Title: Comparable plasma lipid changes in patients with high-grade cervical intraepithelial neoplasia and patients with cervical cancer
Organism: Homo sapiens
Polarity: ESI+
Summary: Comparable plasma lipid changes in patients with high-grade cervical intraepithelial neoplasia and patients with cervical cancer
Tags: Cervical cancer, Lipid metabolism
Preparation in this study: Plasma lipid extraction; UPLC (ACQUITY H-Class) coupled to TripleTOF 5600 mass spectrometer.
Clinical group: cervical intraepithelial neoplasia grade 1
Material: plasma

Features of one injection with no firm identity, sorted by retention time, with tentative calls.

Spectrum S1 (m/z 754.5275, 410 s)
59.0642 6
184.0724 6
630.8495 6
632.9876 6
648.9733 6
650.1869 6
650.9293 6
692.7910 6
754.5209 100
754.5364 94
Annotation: Best ion formula, uncertain: C42H75NO8P+. The selected precursor is its M+2 isotope peak.

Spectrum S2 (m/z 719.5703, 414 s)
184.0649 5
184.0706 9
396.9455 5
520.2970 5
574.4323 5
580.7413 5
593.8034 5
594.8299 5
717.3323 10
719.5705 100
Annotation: Best ion formula, uncertain: C39H80N2O7P+.

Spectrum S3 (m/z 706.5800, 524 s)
74.1058 4
184.0768 12 C12H10NO+
706.5729 87 C39H81NO7P+ precursor
706.5842 100
Annotation: Likely the lipid PC O-31:0 (C39H80NO7P, [M+H]+).

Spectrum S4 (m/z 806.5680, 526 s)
184.0728 7 C5H15NO4P+
804.0569 2
806.5629 100 C46H81NO8P+ precursor
Annotation: Likely the lipid PC 38:6 (C46H80NO8P, [M+H]+).

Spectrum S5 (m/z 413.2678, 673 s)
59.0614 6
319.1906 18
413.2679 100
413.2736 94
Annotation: Best ion formula, uncertain: C24H38NaO4+.

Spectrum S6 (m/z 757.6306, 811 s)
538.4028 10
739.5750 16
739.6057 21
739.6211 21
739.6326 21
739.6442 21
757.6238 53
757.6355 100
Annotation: Tentatively the lipid HexCer 38:1;O2 (C44H85NO8, [M+H]+). The selected precursor is its M+1 isotope peak.

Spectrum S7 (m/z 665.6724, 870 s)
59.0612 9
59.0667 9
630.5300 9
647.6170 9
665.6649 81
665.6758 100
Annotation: Reads as inorganic or metal-containing ion.

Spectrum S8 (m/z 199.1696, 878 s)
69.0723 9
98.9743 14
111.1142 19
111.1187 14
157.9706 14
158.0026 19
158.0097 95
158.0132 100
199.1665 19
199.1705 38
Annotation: Best ion formula, uncertain: C12H23O2+. The call may need more than this one scan. Much of the strong signal is not assigned to this ion.

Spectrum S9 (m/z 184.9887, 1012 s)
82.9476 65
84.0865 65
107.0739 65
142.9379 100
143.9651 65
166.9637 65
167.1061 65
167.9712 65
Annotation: Reads as inorganic or metal-containing ion.

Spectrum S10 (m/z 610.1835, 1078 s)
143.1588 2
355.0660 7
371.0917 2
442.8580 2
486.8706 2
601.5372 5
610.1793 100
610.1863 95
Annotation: Reads as siloxane background ion. A better scan would help confirm this.
